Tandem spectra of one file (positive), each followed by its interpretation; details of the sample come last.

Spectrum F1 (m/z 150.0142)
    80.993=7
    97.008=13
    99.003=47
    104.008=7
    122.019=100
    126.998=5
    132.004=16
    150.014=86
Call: Mass differences fit H2O to 132.004, CO to 122.019. No confident formula. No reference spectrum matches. Retention 168 s.

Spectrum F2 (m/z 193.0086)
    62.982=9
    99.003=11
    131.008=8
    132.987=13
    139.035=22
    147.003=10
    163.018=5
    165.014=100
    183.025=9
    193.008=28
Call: Mass differences fit CO to 165.014, C2H4O2 to 132.987. Formula candidates: C6H10O3PS+, score 0.11. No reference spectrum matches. Retention 192 s.

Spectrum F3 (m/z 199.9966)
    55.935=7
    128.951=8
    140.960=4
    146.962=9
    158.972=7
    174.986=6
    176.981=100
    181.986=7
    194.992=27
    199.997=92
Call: Likely inorganic or metal-containing ion. (p = 0.80). Retention 175 s.

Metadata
Species: Camellia sinensis
Instrument: Thermo Q-Exactive Focus
Study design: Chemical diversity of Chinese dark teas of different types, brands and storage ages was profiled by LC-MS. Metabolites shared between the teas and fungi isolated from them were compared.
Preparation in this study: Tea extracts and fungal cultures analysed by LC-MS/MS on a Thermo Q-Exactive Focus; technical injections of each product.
Treatment: Liubao tea
Factory: Guangxi Zhuang Autonomous Region Wu Zhou Tea Factory
Material: dark tea leaves
Time: 3 years storage
Data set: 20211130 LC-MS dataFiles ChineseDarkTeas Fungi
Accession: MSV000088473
